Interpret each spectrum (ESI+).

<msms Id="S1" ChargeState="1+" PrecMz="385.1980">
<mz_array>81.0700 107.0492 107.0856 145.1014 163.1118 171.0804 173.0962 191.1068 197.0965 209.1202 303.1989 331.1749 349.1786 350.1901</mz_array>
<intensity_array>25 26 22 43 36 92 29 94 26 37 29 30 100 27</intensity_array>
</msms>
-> Precursor loses 2 H2O to 349.1786. By mass alone: 145.1014 C11H13+, 107.0856 C8H11+, 81.0700 C6H9+. Eluted at 3.7 min.

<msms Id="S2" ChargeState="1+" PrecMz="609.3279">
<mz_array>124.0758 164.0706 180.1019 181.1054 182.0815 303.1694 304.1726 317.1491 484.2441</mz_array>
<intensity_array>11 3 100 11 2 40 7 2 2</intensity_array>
<ion>"C7H10NO+" "" "C10H14NO2+" "" "" "C17H23N2O3+" "" "" ""</ion>
</msms>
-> Tentative composition C33H45N4O7+. Likely class: Tetrapyrroles and derivatives. Estimated probability 0.87. Eluted at 3.6 min.

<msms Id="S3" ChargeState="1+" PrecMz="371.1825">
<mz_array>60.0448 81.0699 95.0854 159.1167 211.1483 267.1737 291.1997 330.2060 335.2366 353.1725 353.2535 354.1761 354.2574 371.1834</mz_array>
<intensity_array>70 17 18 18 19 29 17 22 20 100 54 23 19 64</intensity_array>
<ion>"" "C6H9+" "C7H11+" "C12H15+" "C16H19+" "" "" "" "" "C20H26NaO4+ (H2O lost)" "" "" "" "precursor"</ion>
</msms>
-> Tentative composition C20H28NaO5+. Estimated probability 0.58. Eluted at 3.5 min.

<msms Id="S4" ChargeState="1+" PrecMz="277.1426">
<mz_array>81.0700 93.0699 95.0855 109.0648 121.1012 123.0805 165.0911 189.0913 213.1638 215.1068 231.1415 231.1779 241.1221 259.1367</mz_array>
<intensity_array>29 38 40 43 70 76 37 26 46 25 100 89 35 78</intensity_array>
<ion>"C6H9+" "C7H9+" "C7H11+" "C7H9O+" "C9H13+" "C8H11O+" "C10H13O2+" "C12H13O2+ (C4H8O2 lost)" "" "C14H15O2+ (C2H6O2 lost)" "" "" "C16H17O2+ (2 H2O lost)" ""</ion>
</msms>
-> Composition C16H21O4+; not identified further. Estimated probability 0.99. Eluted at 3.7 min.
Candidates, with the chance of each: CC1=C(C)C(=O)C(CCC2(C)CCC(=O)O2)=C(C)C1=O as [M+H]+ (0.17); Tocopheronic acid, CC1=C(C)C(=O)C(CCC(C)(O)CCC(=O)O)=C(C)C1=O as [M+H-H2O]+ (0.11); CC(=CCC1=C(C)C(=O)C(C)=C(C)C1=O)CCC(=O)O as [M+H]+ (0.09); other (0.63)

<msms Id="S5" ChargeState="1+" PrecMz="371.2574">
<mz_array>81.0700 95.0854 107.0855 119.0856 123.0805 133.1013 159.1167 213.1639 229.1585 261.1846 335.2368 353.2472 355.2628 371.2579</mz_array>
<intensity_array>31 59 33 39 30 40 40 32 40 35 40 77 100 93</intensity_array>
<ion>"C6H9+" "C7H11+" "C8H11+" "C9H11+" "C8H11O+" "C10H13+" "C12H15+" "C16H21+" "C16H21O+" "C17H25O2+" "C24H31O+ (2 H2O lost)" "C24H33O2+ (H2O lost)" "" "precursor"</ion>
</msms>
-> Composition C24H35O3+; not identified further. Estimated probability 1.00. Eluted at 3.6 min.

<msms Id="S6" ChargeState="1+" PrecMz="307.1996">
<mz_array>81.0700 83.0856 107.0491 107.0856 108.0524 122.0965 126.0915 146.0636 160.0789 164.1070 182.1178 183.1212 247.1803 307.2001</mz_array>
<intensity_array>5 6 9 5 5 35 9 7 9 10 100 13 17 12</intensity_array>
<ion>"C6H9+" "C6H11+" "C7H7O+" "C8H11+" "" "C8H12N+" "C7H12NO+" "" "" "C10H14NO+" "C10H16NO2+" "" "C15H23N2O+ (C2H4O2 lost)" "precursor"</ion>
</msms>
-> C17H27N2O3+; most likely C17H26N2O3 as [M+H]+. No structure assigned. Estimated probability 0.73. Eluted at 3.6 min.

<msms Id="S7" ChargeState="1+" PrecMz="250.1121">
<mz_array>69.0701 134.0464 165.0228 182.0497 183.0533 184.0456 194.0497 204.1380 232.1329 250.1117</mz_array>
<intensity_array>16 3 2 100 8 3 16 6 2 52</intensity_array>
<ion>"C5H9+" "" "" "C6H8N5S+ (C5H8 lost)" "" "" "C7H8N5S+ (C4H8 lost)" "" "" "precursor"</ion>
</msms>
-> [M+H]+ of C11H15N5S; best candidate, uncertain: N-(3-methylbut-2-enyl)-2-methylsulfanyl-7H-purin-6-amine, CSc1nc(NCC=C(C)C)c2[nH]cnc2n1. Estimated probability 0.68. Eluted at 3.7 min.
Candidates for C11H15N5S [M+H]+, with the chance of each: N-(3-methylbut-2-enyl)-2-methylsulfanyl-7H-purin-6-amine, CSc1nc(NCC=C(C)C)c2[nH]cnc2n1 (0.68); other (0.32)

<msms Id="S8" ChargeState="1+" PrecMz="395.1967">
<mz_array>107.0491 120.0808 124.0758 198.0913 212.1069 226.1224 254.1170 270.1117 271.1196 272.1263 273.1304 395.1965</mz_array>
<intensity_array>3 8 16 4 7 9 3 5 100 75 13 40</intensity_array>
<ion>"" "C8H10N+" "C7H10NO+" "C13H12NO+" "C14H14NO+" "C15H16NO+" "" "C16H16NO3+" "" "C16H18NO3+" "" "precursor"</ion>
</msms>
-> Tentative composition C23H27N2O4+. Estimated probability 0.81. Eluted at 3.7 min.

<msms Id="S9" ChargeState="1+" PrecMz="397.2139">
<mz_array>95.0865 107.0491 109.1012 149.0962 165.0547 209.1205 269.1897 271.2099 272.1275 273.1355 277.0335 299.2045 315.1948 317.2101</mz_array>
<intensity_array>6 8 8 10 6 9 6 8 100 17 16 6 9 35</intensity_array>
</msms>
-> By mass alone: 109.1012 C8H13+, 95.0865 C7H11+. Eluted at 3.7 min.

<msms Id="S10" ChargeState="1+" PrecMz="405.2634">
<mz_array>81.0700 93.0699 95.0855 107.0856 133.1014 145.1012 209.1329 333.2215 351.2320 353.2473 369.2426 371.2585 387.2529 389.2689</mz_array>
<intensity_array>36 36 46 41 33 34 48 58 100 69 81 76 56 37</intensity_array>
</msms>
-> Precursor loses H2O to 387.2529, 2 H2O to 369.2426, 3 H2O to 351.2320. By mass alone: 145.1012 C11H13+, 133.1014 C10H13+, 107.0856 C8H11+, 95.0855 C7H11+, 93.0699 C7H9+, 81.0700 C6H9+. Eluted at 3.5 min.

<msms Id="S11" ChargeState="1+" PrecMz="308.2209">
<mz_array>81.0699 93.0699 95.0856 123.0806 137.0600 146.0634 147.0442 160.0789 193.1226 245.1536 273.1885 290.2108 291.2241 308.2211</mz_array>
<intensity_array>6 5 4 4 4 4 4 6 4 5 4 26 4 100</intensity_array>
<ion>"C6H9+" "C7H9+" "C7H11+" "C8H11O+" "C8H9O2+" "" "C9H7O2+" "" "C12H17O2+" "C16H21O2+ (C2H9NO lost)" "" "C18H28NO2+ (H2O lost)" "" "precursor"</ion>
</msms>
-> Composition C18H30NO3+; not identified further. A better scan would help confirm this. Estimated probability 0.96. Eluted at 3.5 min.

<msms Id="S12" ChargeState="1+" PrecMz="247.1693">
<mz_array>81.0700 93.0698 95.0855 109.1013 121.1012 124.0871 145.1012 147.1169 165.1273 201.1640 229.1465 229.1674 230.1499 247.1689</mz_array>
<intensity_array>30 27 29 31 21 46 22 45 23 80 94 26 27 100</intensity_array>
<ion>"C6H9+" "C7H9+" "C7H11+" "C8H13+" "C9H13+" "" "C11H13+" "C11H15+" "C11H17O+ (C5H6O lost)" "C15H21+ (CH2O2 lost)" "" "" "" "precursor"</ion>
</msms>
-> Tentative composition C16H23O2+. Estimated probability 0.84. Eluted at 3.5 min.

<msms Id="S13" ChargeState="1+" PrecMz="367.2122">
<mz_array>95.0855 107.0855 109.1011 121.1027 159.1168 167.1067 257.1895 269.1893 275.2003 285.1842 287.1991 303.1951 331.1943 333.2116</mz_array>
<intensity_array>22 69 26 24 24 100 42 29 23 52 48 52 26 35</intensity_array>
<ion>"C7H11+" "C8H11+" "C8H13+" "" "C12H15+" "C10H15O2+" "C18H25O+" "C19H25O+ (CH6O5 lost)" "C18H27O2+ (C2H4O4 lost)" "C19H25O2+ (CH6O4 lost)" "C19H27O2+ (CH4O4 lost)" "C19H27O3+ (CH2O2 + H2O lost)" "" ""</ion>
</msms>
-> C20H31O6+; most likely C20H30O6 as [M+H]+. No structure assigned. Estimated probability 0.78. Eluted at 3.7 min.

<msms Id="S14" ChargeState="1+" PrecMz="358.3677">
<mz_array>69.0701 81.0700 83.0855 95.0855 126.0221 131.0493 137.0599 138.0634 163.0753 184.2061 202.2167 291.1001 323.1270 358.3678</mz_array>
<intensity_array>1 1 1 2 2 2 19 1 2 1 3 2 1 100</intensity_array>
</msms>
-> Tentative composition C22H48NO2+. Eluted at 3.7 min.

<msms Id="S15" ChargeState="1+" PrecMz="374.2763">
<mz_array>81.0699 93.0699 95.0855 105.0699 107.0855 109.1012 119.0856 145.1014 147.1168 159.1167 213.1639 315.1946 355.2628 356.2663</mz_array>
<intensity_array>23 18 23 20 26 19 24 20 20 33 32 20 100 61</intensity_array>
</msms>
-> Tentative composition C24H37O3+. What was isolated is the M+1 isotope of that ion. Estimated probability 0.82. Eluted at 3.6 min.

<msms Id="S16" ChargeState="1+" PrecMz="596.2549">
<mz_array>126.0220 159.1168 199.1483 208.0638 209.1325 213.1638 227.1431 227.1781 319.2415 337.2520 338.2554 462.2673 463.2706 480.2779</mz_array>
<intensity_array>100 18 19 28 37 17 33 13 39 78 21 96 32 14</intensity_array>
<ion>"C2H8NO3S+" "C12H15+" "C15H19+" "C7H14NO4S+" "C16H17+" "C16H21+" "C16H19O+" "C17H23+" "C24H31+" "C24H33O+" "" "" "" ""</ion>
</msms>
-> Tentatively 3-Sulfocholyltaurine, CC(CCC(=O)NCCS(=O)(=O)O)C1CCC2C3C(O)CC4CC(OS(=O)(=O)O)CCC4(C)C3CC(O)C12C or a related isomer (C26H45NO10S2, [M+H]+). Estimated probability 0.52. Eluted at 3.6 min.
Candidates for C26H45NO10S2 [M+H]+, with the chance of each: 3-Sulfocholyltaurine, CC(CCC(=O)NCCS(=O)(=O)O)C1CCC2C3C(O)CC4CC(OS(=O)(=O)O)CCC4(C)C3CC(O)C12C (0.40); CC(CCC(=O)NCCS(=O)(=O)O)C1CCC2C3C(OS(=O)(=O)O)CC4CC(O)CCC4(C)C3CC(O)C12C (0.13); CC(CCC(=O)NCCS(=O)(=O)O)C1CCC2C3C(OS(=O)(=O)O)C(O)C4CC(O)CCC4(C)C3CCC12C (0.06); other (0.41)

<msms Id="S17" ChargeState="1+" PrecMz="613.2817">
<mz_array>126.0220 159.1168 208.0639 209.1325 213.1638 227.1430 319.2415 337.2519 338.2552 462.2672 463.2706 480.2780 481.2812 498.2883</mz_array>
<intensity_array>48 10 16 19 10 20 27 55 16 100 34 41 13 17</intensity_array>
<ion>"C2H8NO3S+" "C12H15+" "C7H14NO4S+" "" "C16H21+" "C16H19O+" "" "" "" "" "" "" "" "C23H48NO6S2+"</ion>
</msms>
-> Tentatively 3-Sulfocholyltaurine, CC(CCC(=O)NCCS(=O)(=O)O)C1CCC2C3C(O)CC4CC(OS(=O)(=O)O)CCC4(C)C3CC(O)C12C or a related isomer (C26H45NO10S2, [M+NH4]+). Estimated probability 0.52. Eluted at 3.6 min.
Candidates for C26H45NO10S2 [M+NH4]+, with the chance of each: 3-Sulfocholyltaurine, CC(CCC(=O)NCCS(=O)(=O)O)C1CCC2C3C(O)CC4CC(OS(=O)(=O)O)CCC4(C)C3CC(O)C12C (0.28); CC(CCC(=O)NCCS(=O)(=O)O)C1CCC2C3C(OS(=O)(=O)O)CC4CC(O)CCC4(C)C3CC(O)C12C (0.14); CC(CCC(=O)NCCS(=O)(=O)O)C1CCC2C3C(O)CC4CC(O)CCC4(C)C3CC(OS(=O)(=O)O)C12C (in silico) (0.03); other (0.55)

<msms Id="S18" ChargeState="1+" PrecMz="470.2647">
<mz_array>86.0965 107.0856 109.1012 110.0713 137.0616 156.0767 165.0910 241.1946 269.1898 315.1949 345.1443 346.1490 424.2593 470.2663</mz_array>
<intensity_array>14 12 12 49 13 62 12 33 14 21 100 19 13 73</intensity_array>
<ion>"C5H12N+" "C8H11+" "C8H13+" "C5H8N3+" "" "C6H10N3O2+" "C10H13O2+" "C18H25+" "C19H25O+" "C20H27O3+" "C18H21N2O5+" "" "C25H34N3O3+ (CH2O2 lost)" "precursor"</ion>
</msms>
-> Tentative composition C26H36N3O5+. Estimated probability 0.77. Eluted at 3.6 min.

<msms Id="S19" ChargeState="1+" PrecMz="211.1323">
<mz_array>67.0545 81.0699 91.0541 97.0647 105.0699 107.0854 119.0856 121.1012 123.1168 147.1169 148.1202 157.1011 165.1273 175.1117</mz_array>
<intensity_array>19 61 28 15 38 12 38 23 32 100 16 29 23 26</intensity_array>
<ion>"C5H7+" "C6H9+" "C7H7+" "C6H9O+" "C8H9+" "C8H11+" "C9H11+ (C3H8O3 lost)" "C9H13+ (C3H6O3 lost)" "C9H15+ (C3H4O3 lost)" "C11H15+ (CH2O2 + H2O lost)" "" "C12H13+ (3 H2O lost)" "C11H17O+ (CH2O2 lost)" "C12H15O+ (2 H2O lost)"</ion>
</msms>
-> Tentatively the lipid FA 12:2;O2 (C12H20O4, [M+H-H2O]+). Estimated probability 0.51. Eluted at 3.6 min.

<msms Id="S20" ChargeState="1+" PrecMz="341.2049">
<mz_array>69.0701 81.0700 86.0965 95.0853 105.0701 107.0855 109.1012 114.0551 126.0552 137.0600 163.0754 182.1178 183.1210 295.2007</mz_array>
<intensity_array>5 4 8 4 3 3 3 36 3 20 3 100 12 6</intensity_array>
<ion>"C5H9+" "C6H9+" "C5H12N+" "C7H11+" "" "" "" "C5H8NO2+" "" "C8H9O2+" "" "C10H16NO2+" "" "C16H27N2O3+ (CH2O2 lost)"</ion>
</msms>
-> C17H29N2O5+; most likely C17H28N2O5 as [M+H]+. No structure assigned. A better scan would help confirm this. Estimated probability 0.78. Eluted at 3.5 min.

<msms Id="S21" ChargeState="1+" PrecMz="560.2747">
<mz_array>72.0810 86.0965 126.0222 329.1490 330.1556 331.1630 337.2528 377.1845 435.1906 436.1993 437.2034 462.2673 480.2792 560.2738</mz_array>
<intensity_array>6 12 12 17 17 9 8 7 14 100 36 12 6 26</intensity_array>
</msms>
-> By mass alone: 86.0965 C5H12N+, 72.0810 C4H10N+. Eluted at 3.6 min.

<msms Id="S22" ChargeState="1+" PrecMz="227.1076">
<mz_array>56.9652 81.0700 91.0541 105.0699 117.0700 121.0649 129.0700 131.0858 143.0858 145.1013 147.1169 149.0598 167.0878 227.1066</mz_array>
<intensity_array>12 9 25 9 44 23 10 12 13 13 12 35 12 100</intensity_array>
<ion>"" "C6H9+" "C7H7+" "C8H9+" "C9H9+" "C8H9O+" "C10H9+ (C5H6O2 lost)" "C10H11+ (C5H4O2 lost)" "C11H11+ (C4H4O2 lost)" "C11H13+ (C4H2O2 lost)" "" "C9H9O2+ (C6H6 lost)" "" "precursor"</ion>
</msms>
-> [M+H]+ of C15H14O2; best candidate, uncertain: Pinosylvin methyl ether, COc1cc(O)cc(C=Cc2ccccc2)c1. Estimated probability 0.60. Eluted at 3.6 min.
Candidates for C15H14O2 [M+H]+, with the chance of each: Pinosylvin methyl ether, COc1cc(O)cc(C=Cc2ccccc2)c1 (0.60); C=C1C(OC)=CC(=O)C1C=Cc1ccccc1 (0.04); 5-methoxy-2-[(E)-2-phenylethenyl]phenol, COc1ccc(C=Cc2ccccc2)c(O)c1 (0.03); other (0.33)

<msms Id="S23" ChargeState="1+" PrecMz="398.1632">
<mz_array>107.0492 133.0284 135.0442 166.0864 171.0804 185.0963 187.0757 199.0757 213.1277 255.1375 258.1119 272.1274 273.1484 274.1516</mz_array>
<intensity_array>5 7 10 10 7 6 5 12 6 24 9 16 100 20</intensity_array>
<ion>"C7H7O+" "C8H5O2+" "C8H7O2+" "C9H12NO2+" "C12H11O+" "C13H13O+" "C12H11O2+" "C13H11O2+" "C15H17O+" "C17H19O2+" "C15H16NO3+" "C16H18NO3+" "C17H21O3+" ""</ion>
</msms>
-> C19H28NO6S+; most likely C19H27NO6S as [M+H]+. No structure assigned. Estimated probability 0.90. Eluted at 3.5 min.

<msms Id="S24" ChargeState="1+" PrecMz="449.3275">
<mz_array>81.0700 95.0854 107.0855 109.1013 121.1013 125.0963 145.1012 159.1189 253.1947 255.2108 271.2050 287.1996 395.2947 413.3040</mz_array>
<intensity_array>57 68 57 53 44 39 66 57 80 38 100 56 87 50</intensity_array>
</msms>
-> Precursor loses 3 H2O to 395.2947. By mass alone: 145.1012 C11H13+, 121.1013 C9H13+, 109.1013 C8H13+, 107.0855 C8H11+, 95.0854 C7H11+, 81.0700 C6H9+. Eluted at 3.5 min.

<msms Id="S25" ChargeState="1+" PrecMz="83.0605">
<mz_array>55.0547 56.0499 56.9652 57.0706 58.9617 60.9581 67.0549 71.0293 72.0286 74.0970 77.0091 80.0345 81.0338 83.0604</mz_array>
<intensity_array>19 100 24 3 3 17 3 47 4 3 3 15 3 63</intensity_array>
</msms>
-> Composition C4H7N2+; not identified further. A better scan would help confirm this. Eluted at 3.6 min.

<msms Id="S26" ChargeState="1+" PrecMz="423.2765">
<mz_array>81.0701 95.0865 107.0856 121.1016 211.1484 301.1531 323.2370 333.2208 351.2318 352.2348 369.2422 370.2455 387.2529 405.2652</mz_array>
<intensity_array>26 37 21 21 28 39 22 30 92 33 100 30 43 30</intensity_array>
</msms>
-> Precursor loses H2O to 405.2652. By mass alone: 121.1016 C9H13+, 107.0856 C8H11+, 95.0865 C7H11+, 81.0701 C6H9+. Eluted at 3.5 min.

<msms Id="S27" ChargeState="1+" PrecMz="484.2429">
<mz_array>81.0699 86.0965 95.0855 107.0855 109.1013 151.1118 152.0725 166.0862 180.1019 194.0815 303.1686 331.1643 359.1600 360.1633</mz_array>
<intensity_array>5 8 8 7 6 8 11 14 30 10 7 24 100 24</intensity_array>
<ion>"C6H9+" "C5H12N+" "C7H11+" "C8H11+" "C8H13+" "C10H15O+" "" "C9H12NO2+" "C10H14NO2+" "C10H12NO3+" "C17H23N2O3+" "C18H23N2O4+" "C19H23N2O5+" ""</ion>
</msms>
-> C26H34N3O6+; most likely C26H33N3O6 as [M+H]+. No structure assigned. Estimated probability 0.89. Eluted at 3.7 min.

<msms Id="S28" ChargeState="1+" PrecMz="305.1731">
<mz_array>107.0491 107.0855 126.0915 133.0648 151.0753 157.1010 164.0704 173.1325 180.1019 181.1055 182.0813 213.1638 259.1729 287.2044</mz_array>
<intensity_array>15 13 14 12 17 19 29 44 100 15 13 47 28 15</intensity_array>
<ion>"C7H7O+" "C8H11+" "C7H12NO+" "C9H9O+" "C9H11O2+" "C12H13+" "C9H10NO2+" "" "C10H14NO2+" "" "" "" "" ""</ion>
</msms>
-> Tentative composition C13H25N2O6+. The call may need more than this one scan. Estimated probability 0.62. Eluted at 3.7 min.

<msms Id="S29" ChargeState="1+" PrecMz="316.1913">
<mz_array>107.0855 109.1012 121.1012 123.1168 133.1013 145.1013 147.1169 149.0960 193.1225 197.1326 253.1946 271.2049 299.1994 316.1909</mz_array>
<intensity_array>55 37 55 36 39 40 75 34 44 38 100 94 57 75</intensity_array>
<ion>"C8H11+" "C8H13+" "C9H13+" "C9H15+" "C10H13+" "C11H13+" "C11H15+" "C10H13O+" "C12H17O2+" "C15H17+" "" "" "" "precursor"</ion>
</msms>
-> Tentative composition C19H26NO3+. Estimated probability 0.59. Eluted at 3.7 min.

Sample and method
Source: Mus musculus
Mass spectrometer: Q-Exactive
Preparation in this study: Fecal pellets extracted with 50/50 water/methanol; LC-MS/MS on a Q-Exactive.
This injection: setting: In chamber; treatment: intermittent hypoxia (IHH); medium: high-fat diet; latitude and longitude as deposited: 32.84 N, 117.26 W; dose: 8 weeks; material: feces; genotype: LDLR knockout; extract: 50/50 water/methanol; cage: 2; time: collection 15
Dataset: Mouse Fecal Metabolites
